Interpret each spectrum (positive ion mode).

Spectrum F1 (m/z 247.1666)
124.087(1.00) "C6H10N3+" | 148.087(0.21) "C8H10N3+" | 107.061(0.11) "C6H7N2+" | 189.114(0.06) "C10H13N4+" | 165.115(0.06) | 125.089(0.04) | 149.086(0.04)
Ion formula probably C12H19N6+. Estimated probability 0.74. Retention time: 657 s.

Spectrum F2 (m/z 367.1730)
237.109(1.00) "C11H18NaO4+" | 179.068(0.50) "C8H12NaO3+" | 123.042(0.45) | 367.171(0.33) | 121.064(0.33) "C6H10NaO+" | 195.098(0.32) "C9H16NaO3+" | 181.084(0.31) "C8H14NaO3+" | 309.168(0.29) "C15H26NaO5+" | 137.058(0.27) "C6H10NaO2+" | 223.092(0.23)
183.064(0.22) "C7H12NaO4+" | 295.151(0.22) "C14H24NaO5+" | 307.148(0.21) | 193.084(0.20) "C9H14NaO3+" | 251.125(0.16) "C12H20NaO4+" | 365.166(0.16) | 365.190(0.16) | 179.103(0.15)
Ion formula probably C17H28NaO7+. The call may need more than this one scan. Estimated probability 0.70. Retention time: 716 s.

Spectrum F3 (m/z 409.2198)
237.111(1.00) "C11H18NaO4+" | 179.068(0.66) "C8H12NaO3+" | 223.096(0.51) | 409.224(0.48) "C20H34NaO7+ (precursor)" | 209.077(0.35) "C9H14NaO4+" | 351.177(0.35) "C17H28NaO6+" | 179.104(0.30) "C9H16NaO2+" | 123.042(0.28) | 407.202(0.25) | 195.099(0.24) "C9H16NaO3+"
291.156(0.23) "C15H24NaO4+" | 181.083(0.22) "C8H14NaO3+" | 163.073(0.22) "C8H12NaO2+" | 177.089(0.19) "C9H14NaO2+" | 235.096(0.18) | 295.154(0.18) | 277.143(0.17) | 293.137(0.17) "C14H22NaO5+"
Ion formula probably C20H34NaO7+. A better scan would help confirm this. Estimated probability 0.73. Retention time: 650 s.

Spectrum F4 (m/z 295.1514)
179.068(1.00) "C8H12NaO3+" | 237.108(0.98) "C11H18NaO4+" | 195.099(0.28) "C9H16NaO3+" | 235.093(0.21) "C11H16NaO4+" | 90.977(0.17) | 295.152(0.15) "C14H24NaO5+ (precursor)" | 123.042(0.14) | 293.135(0.11) | 238.111(0.11) | 137.056(0.10) "C6H10NaO2+"
207.097(0.09) | 158.964(0.06) | 235.134(0.06) "C14H19O3+" | 236.099(0.06) | 221.114(0.05) "C11H18NaO3+" | 180.071(0.05) | 223.091(0.05) | 158.193(0.04)
Ion formula probably C14H24NaO5+. Estimated probability 0.80. Retention time: 696 s.
Chance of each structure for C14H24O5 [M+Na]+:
- 1,2-bis[(4S)-2,2-dimethyl-1,3-dioxolan-4-yl]but-3-en-2-ol, C=CC(O)(CC1COC(C)(C)O1)C1COC(C)(C)O1: 16%
- none of these: 84%

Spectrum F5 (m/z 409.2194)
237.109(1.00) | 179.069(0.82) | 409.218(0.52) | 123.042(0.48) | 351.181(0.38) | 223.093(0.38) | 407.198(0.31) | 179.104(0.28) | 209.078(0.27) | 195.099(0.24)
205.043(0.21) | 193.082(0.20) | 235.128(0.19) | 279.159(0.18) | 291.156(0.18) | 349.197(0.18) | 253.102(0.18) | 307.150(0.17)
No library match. No confident formula. Precursor loses C2H4O2 to 349.197. Retention time: 712 s.

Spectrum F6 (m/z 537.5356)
282.279(1.00) "C18H36NO+" | 283.282(0.17) | 299.306(0.17) "C18H39N2O+" | 281.294(0.16) "C18H37N2+" | 237.108(0.05) | 300.309(0.04) | 537.536(0.03) "C34H69N2O2+ (precursor)" | 123.044(0.03) | 351.179(0.03) | 209.081(0.03)
193.085(0.03) | 295.151(0.02) | 179.071(0.02) | 284.283(0.02) | 223.094(0.02) | 181.084(0.02)
Likely formula C34H68N2O2 ([M+H]+, ion C34H69N2O2+). A better scan would help confirm this. Estimated probability 0.93. Retention time: 677 s.
Chance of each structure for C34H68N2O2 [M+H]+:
- N-[2-(hexadecanoylamino)ethyl]hexadecanamide, CCCCCCCCCCCCCCCC(=O)NCCNC(=O)CCCCCCCCCCCCCCC: 44%
- none of these: 56%

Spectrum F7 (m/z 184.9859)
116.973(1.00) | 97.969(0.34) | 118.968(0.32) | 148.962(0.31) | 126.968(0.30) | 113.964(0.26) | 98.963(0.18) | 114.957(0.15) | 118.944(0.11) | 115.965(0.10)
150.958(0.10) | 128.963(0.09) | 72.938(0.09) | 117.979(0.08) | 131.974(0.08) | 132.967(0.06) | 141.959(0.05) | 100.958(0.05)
Reads as inorganic or metal-containing ion. Estimated probability 0.80. Retention time: 734 s.

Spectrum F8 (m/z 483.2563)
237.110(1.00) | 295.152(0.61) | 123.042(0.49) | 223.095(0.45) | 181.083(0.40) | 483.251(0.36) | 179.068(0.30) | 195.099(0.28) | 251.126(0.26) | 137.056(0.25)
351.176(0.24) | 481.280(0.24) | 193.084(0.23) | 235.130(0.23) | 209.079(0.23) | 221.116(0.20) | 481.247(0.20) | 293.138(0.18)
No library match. Tentative formulas, best first: C23H40NaO9+ 0.16. Retention time: 692 s.

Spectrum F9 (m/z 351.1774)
293.134(1.00) "C14H22NaO5+" | 235.093(0.62) "C11H16NaO4+" | 351.178(0.35) "C17H28NaO6+ (precursor)" | 349.195(0.18) | 237.111(0.14) "C11H18NaO4+" | 179.067(0.13) "C8H12NaO3+" | 123.042(0.13) | 181.085(0.11) "C8H14NaO3+" | 294.138(0.10) | 349.160(0.10)
235.127(0.09) | 193.084(0.08) "C9H14NaO3+" | 221.112(0.08) | 295.152(0.08) "C14H24NaO5+" | 90.977(0.07) | 223.092(0.06) | 236.102(0.06) | 291.156(0.06) "C15H24NaO4+"
Likely formula C17H28O6 ([M+Na]+, ion C17H28NaO6+). Estimated probability 0.83. Retention time: 709 s.

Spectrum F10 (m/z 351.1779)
293.136(1.00) "C14H22NaO5+" | 235.093(0.61) "C11H16NaO4+" | 351.178(0.39) "C17H28NaO6+ (precursor)" | 179.069(0.28) | 294.139(0.25) | 123.042(0.20) | 237.110(0.19) "C11H18NaO4+" | 193.083(0.15) "C9H14NaO3+" | 349.192(0.13) | 235.131(0.13) "C12H20NaO3+"
291.121(0.12) "C14H20NaO5+" | 163.074(0.12) "C8H12NaO2+" | 181.080(0.10) | 295.114(0.10) "C13H20NaO6+" | 90.978(0.10) | 236.096(0.09) | 209.078(0.09) "C9H14NaO4+" | 219.099(0.09) "C11H16NaO3+"
Likely formula C17H28O6 ([M+Na]+, ion C17H28NaO6+). Estimated probability 0.84. Retention time: 646 s.

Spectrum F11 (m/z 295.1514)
179.068(1.00) "C8H12NaO3+" | 237.109(0.98) "C11H18NaO4+" | 235.094(0.27) "C11H16NaO4+" | 123.042(0.20) | 195.099(0.15) "C9H16NaO3+" | 295.152(0.13) "C14H24NaO5+ (precursor)" | 293.138(0.12) | 293.172(0.11) | 235.132(0.09) | 238.112(0.09)
180.071(0.05) | 137.058(0.05) "C6H10NaO2+" | 207.099(0.05) "C10H16NaO3+" | 224.096(0.04) | 221.118(0.04) | 236.098(0.03) | 109.102(0.03) | 181.076(0.03)
Ion formula probably C14H24NaO5+. Estimated probability 0.80. Retention time: 631 s.
Chance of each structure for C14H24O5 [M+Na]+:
- 1,2-bis[(4S)-2,2-dimethyl-1,3-dioxolan-4-yl]but-3-en-2-ol, C=CC(O)(CC1COC(C)(C)O1)C1COC(C)(C)O1: 16%
- none of these: 84%

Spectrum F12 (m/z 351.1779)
293.136(1.00) "C14H22NaO5+" | 235.093(0.51) "C11H16NaO4+" | 351.177(0.43) "C17H28NaO6+ (precursor)" | 179.068(0.19) "C8H12NaO3+" | 349.196(0.19) | 123.042(0.17) | 181.084(0.14) "C8H14NaO3+" | 294.142(0.14) | 237.113(0.14) "C13H17O4+" | 291.117(0.12)
223.093(0.12) "C10H16NaO4+" | 349.165(0.11) | 291.155(0.10) "C15H24NaO4+" | 209.079(0.10) "C9H14NaO4+" | 295.150(0.08) | 233.117(0.08) "C14H17O3+" | 90.977(0.07) | 236.098(0.07)
Likely formula C17H28O6 ([M+Na]+, ion C17H28NaO6+). Estimated probability 0.83. Retention time: 678 s.

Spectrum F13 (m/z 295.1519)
179.068(1.00) "C8H12NaO3+" | 237.110(0.71) "C11H18NaO4+" | 195.100(0.21) "C9H16NaO3+" | 295.151(0.17) "C14H24NaO5+ (precursor)" | 235.095(0.16) "C11H16NaO4+" | 123.042(0.15) | 238.113(0.11) | 90.977(0.11) | 137.058(0.10) "C6H10NaO2+" | 293.139(0.08)
221.114(0.08) "C11H18NaO3+" | 293.169(0.07) | 180.073(0.06) | 235.130(0.06) "C12H20NaO3+" | 181.082(0.06) | 191.109(0.04) | 179.105(0.03) | 158.966(0.03)
Ion formula probably C14H24NaO5+. Estimated probability 0.80. Retention time: 662 s.
Chance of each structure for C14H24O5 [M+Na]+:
- 1,2-bis[(4S)-2,2-dimethyl-1,3-dioxolan-4-yl]but-3-en-2-ol, C=CC(O)(CC1COC(C)(C)O1)C1COC(C)(C)O1: 16%
- none of these: 84%

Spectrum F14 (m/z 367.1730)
237.109(1.00) "C11H18NaO4+" | 123.042(0.55) | 179.068(0.50) "C8H12NaO3+" | 121.062(0.37) "C6H10NaO+" | 365.190(0.28) | 137.057(0.28) "C6H10NaO2+" | 181.084(0.26) "C8H14NaO3+" | 235.129(0.24) "C12H20NaO3+" | 193.083(0.24) "C9H14NaO3+" | 367.170(0.24) "C17H28NaO7+ (precursor)"
209.076(0.24) | 223.096(0.20) | 307.151(0.20) "C15H24NaO5+" | 309.169(0.18) | 195.101(0.17) "C11H15O3+" | 183.063(0.15) "C7H12NaO4+" | 235.097(0.14) | 309.127(0.13)
Likely formula C17H28O7 ([M+Na]+, ion C17H28NaO7+). A better scan would help confirm this. Estimated probability 0.78. Retention time: 685 s.

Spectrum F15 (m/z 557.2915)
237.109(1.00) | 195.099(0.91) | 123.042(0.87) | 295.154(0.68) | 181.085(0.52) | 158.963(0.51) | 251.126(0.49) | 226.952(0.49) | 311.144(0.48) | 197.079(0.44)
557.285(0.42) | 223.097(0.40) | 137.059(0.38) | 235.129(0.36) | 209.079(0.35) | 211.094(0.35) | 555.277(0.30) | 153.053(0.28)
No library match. No confident formula. Retention time: 715 s.

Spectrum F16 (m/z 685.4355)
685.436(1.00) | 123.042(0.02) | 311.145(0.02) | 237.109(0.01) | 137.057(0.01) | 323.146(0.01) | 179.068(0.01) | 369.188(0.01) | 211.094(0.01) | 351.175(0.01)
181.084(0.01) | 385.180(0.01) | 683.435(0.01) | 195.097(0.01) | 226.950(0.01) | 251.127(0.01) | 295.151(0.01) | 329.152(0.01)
Composition C42H63NaO4P+; not identified further. Another ion of the same compound would help confirm this. Retention time: 660 s.

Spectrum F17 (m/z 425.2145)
237.109(1.00) "C11H18NaO4+" | 179.069(0.65) "C8H12NaO3+" | 123.043(0.59) | 195.099(0.44) "C9H16NaO3+" | 181.084(0.43) "C8H14NaO3+" | 295.151(0.43) "C14H24NaO5+" | 425.215(0.32) "C20H34NaO8+ (precursor)" | 177.089(0.29) "C9H14NaO2+" | 235.131(0.29) "C12H20NaO3+" | 197.079(0.28) "C8H14NaO4+"
193.083(0.25) "C9H14NaO3+" | 423.235(0.23) | 251.127(0.19) | 209.079(0.19) "C9H14NaO4+" | 365.190(0.18) | 183.062(0.17) "C7H12NaO4+" | 223.091(0.17) | 423.199(0.16)
Likely formula C20H34O8 ([M+Na]+, ion C20H34NaO8+). Estimated probability 0.90. Retention time: 699 s.

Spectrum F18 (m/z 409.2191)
237.111(1.00) | 179.068(0.77) "C8H12NaO3+" | 123.042(0.47) | 409.220(0.45) "C20H34NaO7+ (precursor)" | 195.099(0.38) "C9H16NaO3+" | 351.178(0.37) "C17H28NaO6+" | 407.202(0.35) | 223.095(0.33) "C10H16NaO4+" | 209.079(0.29) "C9H14NaO4+" | 193.085(0.26) "C11H13O3+"
179.105(0.26) "C9H16NaO2+" | 205.044(0.16) | 221.115(0.16) "C11H18NaO3+" | 235.128(0.15) | 181.085(0.15) "C8H14NaO3+" | 349.162(0.13) "C17H26NaO6+" | 349.196(0.12) | 279.158(0.12)
Ion formula probably C20H34NaO7+. The call may need more than this one scan. Estimated probability 0.51. Retention time: 680 s.

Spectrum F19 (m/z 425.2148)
237.110(1.00) "C11H18NaO4+" | 179.069(0.44) | 195.099(0.36) "C9H16NaO3+" | 295.152(0.34) "C14H24NaO5+" | 123.043(0.30) | 181.083(0.22) "C8H14NaO3+" | 209.079(0.21) "C9H14NaO4+" | 193.085(0.21) "C9H14NaO3+" | 423.236(0.21) | 293.135(0.19) "C14H22NaO5+"
425.217(0.18) "C20H34NaO8+ (precursor)" | 177.088(0.17) "C9H14NaO2+" | 183.064(0.17) "C7H12NaO4+" | 179.104(0.16) "C9H16NaO2+" | 423.198(0.16) | 253.138(0.15) | 277.142(0.15) "C14H22NaO4+" | 235.135(0.14)
Likely formula C20H34O8 ([M+Na]+, ion C20H34NaO8+). Estimated probability 0.89. Retention time: 637 s.

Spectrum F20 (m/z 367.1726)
237.109(1.00) "C11H18NaO4+" | 179.068(0.65) "C8H12NaO3+" | 123.042(0.48) | 193.083(0.34) "C9H14NaO3+" | 121.063(0.29) "C6H10NaO+" | 181.085(0.26) "C8H14NaO3+" | 137.058(0.23) "C6H10NaO2+" | 195.097(0.22) | 223.092(0.21) | 365.190(0.19)
183.063(0.19) "C7H12NaO4+" | 209.079(0.19) "C9H14NaO4+" | 309.163(0.16) | 367.174(0.16) "C17H28NaO7+ (precursor)" | 293.133(0.15) | 179.104(0.14) "C9H16NaO2+" | 235.130(0.13) "C12H20NaO3+" | 307.149(0.12)
Likely formula C17H28O7 ([M+Na]+, ion C17H28NaO7+). A better scan would help confirm this. Estimated probability 0.79. Retention time: 655 s.

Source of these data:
Organism: Rhinoceros unicornis
Acquired on: maXis
Preparation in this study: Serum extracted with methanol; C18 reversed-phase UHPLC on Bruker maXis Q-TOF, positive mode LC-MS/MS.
Treatment: undigested
Extract: methanol
Material: serum
Title: SD Zoo - Rhino serum - 2020
Repository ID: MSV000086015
